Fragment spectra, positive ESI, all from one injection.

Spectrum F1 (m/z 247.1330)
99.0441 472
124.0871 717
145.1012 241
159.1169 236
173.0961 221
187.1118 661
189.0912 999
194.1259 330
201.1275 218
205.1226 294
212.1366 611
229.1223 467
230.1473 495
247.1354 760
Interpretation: Neutral losses: H2O to 229.1223, C2H2O to 205.1226, CH2O2 to 201.1275, C2H4O2 to 187.1118. Small ions: 159.1169 C12H15+, 145.1012 C11H13+, 124.0871 C6H10N3+, 99.0441 C5H7O2+. No formula scored well. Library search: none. Elutes at 4.7 min.

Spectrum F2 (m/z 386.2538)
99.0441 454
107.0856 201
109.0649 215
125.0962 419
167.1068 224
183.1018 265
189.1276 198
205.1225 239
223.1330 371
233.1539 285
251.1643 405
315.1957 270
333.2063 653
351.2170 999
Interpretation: Ion formula probably C20H36NO6+. Estimated probability 0.85. Elutes at 7.4 min.
Peak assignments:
- 99.0441 C5H7O2+
- 107.0856 C8H11+
- 109.0649 C7H9O+
- 125.0962 C8H13O+
- 167.1068 C10H15O2+
- 183.1018 C10H15O3+
- 189.1276 C13H17O+ loss of C7H19NO5
- 205.1225 C13H17O2+ loss of C7H19NO4
- 223.1330 C13H19O3+ loss of C7H17NO3
- 251.1643 C15H23O3+ loss of C5H13NO3
- 315.1957 C20H27O3+ loss of H9NO3
- 333.2063 C20H29O4+ loss of 2 H2O + NH3
- 351.2170 C20H31O5+ loss of H2O + NH3

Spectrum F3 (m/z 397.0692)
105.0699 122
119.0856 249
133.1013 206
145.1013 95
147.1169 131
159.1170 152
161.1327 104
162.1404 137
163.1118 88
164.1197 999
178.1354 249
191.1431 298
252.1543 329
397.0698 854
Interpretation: Small ions: 163.1118 C11H15O+, 161.1327 C12H17+, 159.1170 C12H15+, 147.1169 C11H15+, 145.1013 C11H13+, 119.0856 C9H11+, 105.0699 C8H9+. No formula scored well. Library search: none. Elutes at 8.0 min.

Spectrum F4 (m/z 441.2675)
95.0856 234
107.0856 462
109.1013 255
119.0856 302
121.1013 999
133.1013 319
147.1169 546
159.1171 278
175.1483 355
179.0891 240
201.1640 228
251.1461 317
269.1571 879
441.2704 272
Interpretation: Small ions: 159.1171 C12H15+, 147.1169 C11H15+, 119.0856 C9H11+, 109.1013 C8H13+, 107.0856 C8H11+, 95.0856 C7H11+. No formula scored well. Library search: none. Elutes at 10.0 min.

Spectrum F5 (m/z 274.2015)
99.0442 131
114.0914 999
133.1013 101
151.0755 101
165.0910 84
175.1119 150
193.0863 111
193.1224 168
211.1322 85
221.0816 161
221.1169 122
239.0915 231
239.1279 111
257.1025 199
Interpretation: Likely formula C14H27NO4 ([M+H]+, ion C14H28NO4+). This scan alone may not settle the call. Estimated probability 0.74. Elutes at 2.5 min.
Peak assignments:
- 99.0442 C5H7O2+ loss of C9H21NO2
- 114.0914 C6H12NO+ loss of C8H16O3
- 175.1119 C12H15O+ loss of C2H13NO3
- 193.1224 C12H17O2+ loss of C2H11NO2
- 211.1322 C12H19O3+ loss of C2H9NO

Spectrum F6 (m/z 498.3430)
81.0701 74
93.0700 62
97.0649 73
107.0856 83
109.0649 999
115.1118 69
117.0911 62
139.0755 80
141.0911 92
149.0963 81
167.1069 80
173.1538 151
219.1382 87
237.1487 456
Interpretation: Likely formula C27H44O7 ([M+NH4]+, ion C27H48NO7+). Estimated probability 0.88. Elutes at 10.4 min.
Peak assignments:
- 81.0701 C6H9+
- 93.0700 C7H9+
- 97.0649 C6H9O+
- 107.0856 C8H11+
- 109.0649 C7H9O+
- 115.1118 C7H15O+
- 117.0911 C6H13O2+
- 139.0755 C8H11O2+
- 141.0911 C8H13O2+
- 167.1069 C10H15O2+
- 173.1538 C10H21O2+
- 219.1382 C14H19O2+
- 237.1487 C14H21O3+

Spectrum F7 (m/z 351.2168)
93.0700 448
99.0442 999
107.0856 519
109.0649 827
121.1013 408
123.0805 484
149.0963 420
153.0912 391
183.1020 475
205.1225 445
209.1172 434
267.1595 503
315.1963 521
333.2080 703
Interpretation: Likely formula C20H30O5 ([M+H]+, ion C20H31O5+). Estimated probability 0.72. Elutes at 8.6 min.
Peak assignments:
- 93.0700 C7H9+
- 99.0442 C5H7O2+
- 107.0856 C8H11+
- 109.0649 C7H9O+
- 153.0912 C9H13O2+ loss of C11H18O3
- 183.1020 C10H15O3+ loss of C10H16O2
- 205.1225 C13H17O2+ loss of C7H14O3
- 209.1172 C12H17O3+ loss of C8H14O2
- 267.1595 C15H23O4+ loss of C5H8O
- 315.1963 C20H27O3+ loss of 2 H2O

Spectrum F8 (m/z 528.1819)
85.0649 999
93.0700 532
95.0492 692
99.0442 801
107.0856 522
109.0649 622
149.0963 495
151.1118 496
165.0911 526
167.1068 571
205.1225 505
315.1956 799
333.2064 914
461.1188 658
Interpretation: Small ions: 167.1068 C10H15O2+, 165.0911 C10H13O2+, 151.1118 C10H15O+, 109.0649 C7H9O+, 107.0856 C8H11+, 99.0442 C5H7O2+, 95.0492 C6H7O+, 93.0700 C7H9+, 85.0649 C5H9O+. Candidate ion formulas, none certain: C18H36NNaO13P+ 0.14. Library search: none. Elutes at 9.5 min.

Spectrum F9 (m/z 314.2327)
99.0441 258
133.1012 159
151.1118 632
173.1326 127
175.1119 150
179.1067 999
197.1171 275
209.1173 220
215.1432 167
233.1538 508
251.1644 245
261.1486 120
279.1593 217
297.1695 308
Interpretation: Likely formula C17H28O4 ([M+NH4]+, ion C17H32NO4+). Estimated probability 0.83. Elutes at 6.6 min.
Peak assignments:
- 99.0441 C5H7O2+
- 151.1118 C10H15O+ loss of C7H17NO3
- 197.1171 C11H17O3+ loss of C6H15NO
- 215.1432 C15H19O+ loss of C2H13NO3
- 233.1538 C15H21O2+ loss of C2H11NO2
- 251.1644 C15H23O3+ loss of C2H9NO

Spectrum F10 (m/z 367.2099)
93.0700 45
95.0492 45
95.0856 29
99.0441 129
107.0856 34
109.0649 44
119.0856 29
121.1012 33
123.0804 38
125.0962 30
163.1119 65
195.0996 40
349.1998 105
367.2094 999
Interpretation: Ion formula probably C18H32NaO6+. This scan alone may not settle the call. Estimated probability 0.75. Elutes at 7.6 min.
Peak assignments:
- 93.0700 C7H9+
- 95.0492 C6H7O+
- 95.0856 C7H11+
- 99.0441 C5H7O2+
- 107.0856 C8H11+
- 109.0649 C7H9O+
- 119.0856 C9H11+
- 125.0962 C8H13O+
- 163.1119 C11H15O+
- 195.0996 C9H16NaO3+ loss of C9H16O3
- 349.1998 C18H30NaO5+ loss of H2O
- 367.2094 C18H32NaO6+ precursor

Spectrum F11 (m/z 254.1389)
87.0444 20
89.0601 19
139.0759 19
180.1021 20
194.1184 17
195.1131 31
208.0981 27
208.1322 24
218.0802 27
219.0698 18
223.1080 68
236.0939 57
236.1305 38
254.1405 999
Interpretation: Neutral losses: C2H6O to 208.0981, C2H4O2 to 194.1184. Small ions: 139.0759 C8H11O2+, 89.0601 C4H9O2+, 87.0444 C4H7O2+. No formula scored well. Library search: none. Elutes at 1.0 min.

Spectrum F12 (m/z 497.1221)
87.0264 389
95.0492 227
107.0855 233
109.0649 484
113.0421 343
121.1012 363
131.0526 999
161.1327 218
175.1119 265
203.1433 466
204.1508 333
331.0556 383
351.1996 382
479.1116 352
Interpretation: Neutral losses: H2O to 479.1116. Small ions: 161.1327 C12H17+, 109.0649 C7H9O+, 107.0855 C8H11+, 95.0492 C6H7O+. Candidate ion formulas, none certain: C21H25N2O10S+ 0.34. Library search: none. Elutes at 9.2 min.

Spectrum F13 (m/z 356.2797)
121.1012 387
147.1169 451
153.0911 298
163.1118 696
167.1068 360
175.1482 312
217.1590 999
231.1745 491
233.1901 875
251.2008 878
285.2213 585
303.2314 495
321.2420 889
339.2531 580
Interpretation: Likely formula C20H34O4 ([M+NH4]+, ion C20H38NO4+). Estimated probability 0.98. Elutes at 9.2 min.
Peak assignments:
- 147.1169 C11H15+
- 153.0911 C9H13O2+
- 163.1118 C11H15O+ loss of C9H23NO3
- 167.1068 C10H15O2+ loss of C10H23NO2
- 175.1482 C13H19+ loss of C7H19NO4
- 251.2008 C16H27O2+ loss of C4H11NO2
- 285.2213 C20H29O+ loss of H9NO3
- 303.2314 C20H31O2+ loss of 2 H2O + NH3
- 321.2420 C20H33O3+ loss of H2O + NH3
- 339.2531 C20H35O4+ loss of NH3

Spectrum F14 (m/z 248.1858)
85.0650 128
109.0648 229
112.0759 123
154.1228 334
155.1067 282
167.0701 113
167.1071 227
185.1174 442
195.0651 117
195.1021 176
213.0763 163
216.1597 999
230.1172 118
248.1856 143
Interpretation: Likely formula C12H25NO4 ([M+H]+, ion C12H26NO4+). Estimated probability 0.84. Elutes at 1.7 min.
Peak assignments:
- 85.0650 C5H9O+ loss of C7H17NO3
- 109.0648 C7H9O+ loss of C5H17NO3
- 112.0759 C6H10NO+ loss of C6H16O3
- 154.1228 C9H16NO+ loss of C3H10O3
- 155.1067 C9H15O2+ loss of C3H11NO2
- 167.1071 C10H15O2+ loss of C2H11NO2
- 185.1174 C10H17O3+ loss of C2H9NO
- 216.1597 C11H22NO3+ loss of CH4O
- 248.1856 C12H26NO4+ precursor

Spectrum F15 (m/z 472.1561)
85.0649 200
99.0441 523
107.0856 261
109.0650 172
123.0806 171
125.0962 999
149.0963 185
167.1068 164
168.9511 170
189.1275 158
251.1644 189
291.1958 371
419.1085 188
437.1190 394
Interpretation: Neutral losses: H2O + NH3 to 437.1190. Candidate ion formulas, none certain: C19H26N3O11+ 0.53. Top candidate: [M+H]+ of C19H25N3O11. Assuming C19H26N3O11+: main product ions: 437.1190 C19H21N2O10+, 419.1085 C19H19N2O9+, 251.1644 C15H23O3+, 189.1275 C13H17O+, 167.1068 C10H15O2+, 125.0962 C8H13O+, 109.0650 C7H9O+, 107.0856 C8H11+, 99.0441 C5H7O2+, 85.0649 C5H9O+. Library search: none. Elutes at 8.8 min.

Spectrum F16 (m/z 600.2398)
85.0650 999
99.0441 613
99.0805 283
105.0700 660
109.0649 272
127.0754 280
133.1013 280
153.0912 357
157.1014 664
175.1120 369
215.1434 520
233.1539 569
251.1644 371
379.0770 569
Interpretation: Small ions: 157.1014 C12H13+, 153.0912 C9H13O2+, 127.0754 C7H11O2+, 109.0649 C7H9O+, 105.0700 C8H9+, 99.0805 C6H11O+, 99.0441 C5H7O2+, 85.0650 C5H9O+. Candidate ion formulas, none certain: C26H38N3O13+ 0.48. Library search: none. Elutes at 10.3 min.

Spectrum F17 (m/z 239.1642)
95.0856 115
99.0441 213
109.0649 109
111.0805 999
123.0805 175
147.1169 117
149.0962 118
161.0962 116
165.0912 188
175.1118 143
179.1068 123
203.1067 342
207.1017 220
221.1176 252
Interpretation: Composition C14H23O3+; not identified further. This scan alone may not settle the call. Estimated probability 0.97. Elutes at 5.8 min.
Peak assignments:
- 95.0856 C7H11+ loss of C7H12O3
- 99.0441 C5H7O2+ loss of C9H16O
- 109.0649 C7H9O+ loss of C7H14O2
- 111.0805 C7H11O+ loss of C7H12O2
- 147.1169 C11H15+ loss of C3H8O3
- 161.0962 C11H13O+ loss of C3H10O2
- 165.0912 C10H13O2+ loss of C4H10O
- 175.1118 C12H15O+ loss of C2H8O2
- 179.1068 C11H15O2+ loss of C3H8O

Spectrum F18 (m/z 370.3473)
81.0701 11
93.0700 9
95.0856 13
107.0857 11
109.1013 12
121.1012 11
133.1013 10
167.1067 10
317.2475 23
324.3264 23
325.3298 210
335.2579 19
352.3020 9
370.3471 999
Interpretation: Small ions: 109.1013 C8H13+, 107.0857 C8H11+, 95.0856 C7H11+, 81.0701 C6H9+. No formula scored well. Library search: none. Elutes at 10.3 min.

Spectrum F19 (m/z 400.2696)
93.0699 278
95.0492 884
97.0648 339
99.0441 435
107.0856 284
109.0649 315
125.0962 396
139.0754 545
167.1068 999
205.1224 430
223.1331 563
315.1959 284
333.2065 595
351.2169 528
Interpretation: Likely formula C21H34O6 ([M+NH4]+, ion C21H38NO6+). Estimated probability 0.89. Elutes at 9.3 min.
Peak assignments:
- 93.0699 C7H9+
- 95.0492 C6H7O+
- 97.0648 C6H9O+
- 99.0441 C5H7O2+
- 107.0856 C8H11+
- 109.0649 C7H9O+
- 125.0962 C8H13O+
- 139.0754 C8H11O2+
- 167.1068 C10H15O2+
- 205.1224 C13H17O2+ loss of C8H21NO4
- 223.1331 C13H19O3+ loss of C8H19NO3
- 315.1959 C20H27O3+ loss of CH11NO3
- 333.2065 C20H29O4+ loss of CH9NO2
- 351.2169 C20H31O5+ loss of CH7NO

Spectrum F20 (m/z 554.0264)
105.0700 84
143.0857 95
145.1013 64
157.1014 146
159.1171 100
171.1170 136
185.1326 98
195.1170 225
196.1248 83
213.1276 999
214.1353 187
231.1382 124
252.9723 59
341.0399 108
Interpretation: Small ions: 171.1170 C13H15+, 159.1171 C12H15+, 157.1014 C12H13+, 145.1013 C11H13+, 143.0857 C11H11+, 105.0700 C8H9+. No formula scored well. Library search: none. Elutes at 10.5 min.

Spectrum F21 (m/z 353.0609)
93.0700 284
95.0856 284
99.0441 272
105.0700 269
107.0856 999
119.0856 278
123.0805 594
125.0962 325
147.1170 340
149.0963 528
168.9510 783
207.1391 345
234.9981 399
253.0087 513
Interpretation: Small ions: 147.1170 C11H15+, 125.0962 C8H13O+, 119.0856 C9H11+, 107.0856 C8H11+, 105.0700 C8H9+, 99.0441 C5H7O2+, 95.0856 C7H11+, 93.0700 C7H9+. No formula scored well. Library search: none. Elutes at 7.5 min.

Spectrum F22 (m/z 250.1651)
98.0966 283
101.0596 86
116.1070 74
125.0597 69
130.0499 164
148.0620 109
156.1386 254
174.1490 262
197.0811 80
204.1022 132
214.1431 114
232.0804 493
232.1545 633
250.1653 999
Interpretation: Likely formula C11H23NO5 ([M+H]+, ion C11H24NO5+). Estimated probability 0.84. Elutes at 0.9 min.
Peak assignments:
- 98.0966 C6H12N+ loss of C5H12O5
- 101.0596 C5H9O2+ loss of C6H15NO3
- 116.1070 C6H14NO+ loss of C5H10O4
- 125.0597 C7H9O2+ loss of C4H15NO3
- 130.0499 C5H8NO3+ loss of C6H16O2
- 156.1386 C9H18NO+ loss of C2H6O4
- 174.1490 C9H20NO2+ loss of C2H4O3
- 214.1431 C11H20NO3+ loss of 2 H2O
- 232.1545 C11H22NO4+ loss of H2O
- 250.1653 C11H24NO5+ precursor

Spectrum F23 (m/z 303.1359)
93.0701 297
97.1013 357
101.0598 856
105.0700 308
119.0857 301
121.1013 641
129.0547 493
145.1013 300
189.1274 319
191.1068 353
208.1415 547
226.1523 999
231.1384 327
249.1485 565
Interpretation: Ion formula probably C15H24ClO4+. Another ion of the same compound would help confirm this. Estimated probability 0.82. Elutes at 8.7 min.
Peak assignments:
- 93.0701 C7H9+
- 97.1013 C7H13+
- 101.0598 C5H9O2+
- 105.0700 C8H9+ loss of C7H15ClO4
- 119.0857 C9H11+ loss of C6H13ClO4
- 129.0547 C6H9O3+ loss of C9H15ClO
- 145.1013 C11H13+ loss of C4H11ClO4
- 189.1274 C13H17O+ loss of C2H7ClO3
- 191.1068 C12H15O2+ loss of C3H9ClO2
- 231.1384 C15H19O2+ loss of H5ClO2
- 249.1485 C15H21O3+ loss of H3ClO

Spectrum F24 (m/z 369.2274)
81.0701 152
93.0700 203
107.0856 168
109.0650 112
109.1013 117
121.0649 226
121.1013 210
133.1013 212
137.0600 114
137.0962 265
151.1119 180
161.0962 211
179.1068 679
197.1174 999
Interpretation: Likely formula C20H32O6 ([M+H]+, ion C20H33O6+). Estimated probability 0.79. Elutes at 9.5 min.
Peak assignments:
- 81.0701 C6H9+
- 93.0700 C7H9+
- 107.0856 C8H11+
- 109.0650 C7H9O+
- 109.1013 C8H13+
- 121.0649 C8H9O+
- 137.0600 C8H9O2+
- 137.0962 C9H13O+
- 151.1119 C10H15O+
- 161.0962 C11H13O+
- 179.1068 C11H15O2+ loss of C9H18O4
- 197.1174 C11H17O3+ loss of C9H16O3

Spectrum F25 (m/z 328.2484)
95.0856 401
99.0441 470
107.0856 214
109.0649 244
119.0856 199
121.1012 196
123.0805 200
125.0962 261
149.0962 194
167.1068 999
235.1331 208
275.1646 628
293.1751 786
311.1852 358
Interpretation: Ion formula probably C18H34NO4+. Estimated probability 0.82. Elutes at 7.8 min.
Peak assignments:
- 95.0856 C7H11+
- 99.0441 C5H7O2+
- 107.0856 C8H11+
- 109.0649 C7H9O+
- 119.0856 C9H11+
- 125.0962 C8H13O+
- 167.1068 C10H15O2+ loss of C8H19NO2

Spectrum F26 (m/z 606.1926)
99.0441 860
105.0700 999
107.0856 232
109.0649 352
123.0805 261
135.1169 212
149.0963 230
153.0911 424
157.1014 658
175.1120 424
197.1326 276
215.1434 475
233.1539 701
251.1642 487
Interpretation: Small ions: 157.1014 C12H13+, 153.0911 C9H13O2+, 135.1169 C10H15+, 109.0649 C7H9O+, 107.0856 C8H11+, 105.0700 C8H9+, 99.0441 C5H7O2+. Candidate ion formulas, none certain: C27H32N3O13+ 0.22. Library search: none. Elutes at 10.4 min.

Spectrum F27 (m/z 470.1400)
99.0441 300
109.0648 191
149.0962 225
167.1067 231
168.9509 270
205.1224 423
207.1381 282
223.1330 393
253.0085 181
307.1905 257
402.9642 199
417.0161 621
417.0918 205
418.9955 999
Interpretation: Small ions: 167.1067 C10H15O2+, 109.0648 C7H9O+, 99.0441 C5H7O2+. No formula scored well. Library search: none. Elutes at 9.4 min.

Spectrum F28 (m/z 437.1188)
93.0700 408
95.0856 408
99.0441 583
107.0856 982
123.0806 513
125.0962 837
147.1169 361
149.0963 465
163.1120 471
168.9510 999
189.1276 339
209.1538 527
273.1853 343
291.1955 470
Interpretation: Small ions: 163.1120 C11H15O+, 147.1169 C11H15+, 125.0962 C8H13O+, 107.0856 C8H11+, 99.0441 C5H7O2+, 95.0856 C7H11+, 93.0700 C7H9+. No formula scored well. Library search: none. Elutes at 8.5 min.

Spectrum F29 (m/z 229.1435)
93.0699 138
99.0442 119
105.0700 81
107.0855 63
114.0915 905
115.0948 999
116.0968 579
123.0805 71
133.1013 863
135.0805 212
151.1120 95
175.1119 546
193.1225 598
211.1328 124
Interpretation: Likely formula C12H20O4 ([M+H]+, ion C12H21O4+). Estimated probability 0.88. Elutes at 2.6 min.
Peak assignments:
- 93.0699 C7H9+ loss of C5H12O4
- 99.0442 C5H7O2+ loss of C7H14O2
- 105.0700 C8H9+ loss of C4H12O4
- 107.0855 C8H11+ loss of C4H10O4
- 151.1120 C10H15O+ loss of C2H6O3
- 175.1119 C12H15O+ loss of 3 H2O
- 193.1225 C12H17O2+ loss of 2 H2O
- 211.1328 C12H19O3+ loss of H2O

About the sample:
Source given for the study: environmental samples
Mass spectrometer: Q Exactive
Study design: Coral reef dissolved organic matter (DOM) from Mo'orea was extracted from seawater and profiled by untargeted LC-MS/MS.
Setting: coral reef, Mo'orea
Method: Q Exactive LC-MS/MS, PPL extract
Material: seawater DOM (PPL extract)
Study: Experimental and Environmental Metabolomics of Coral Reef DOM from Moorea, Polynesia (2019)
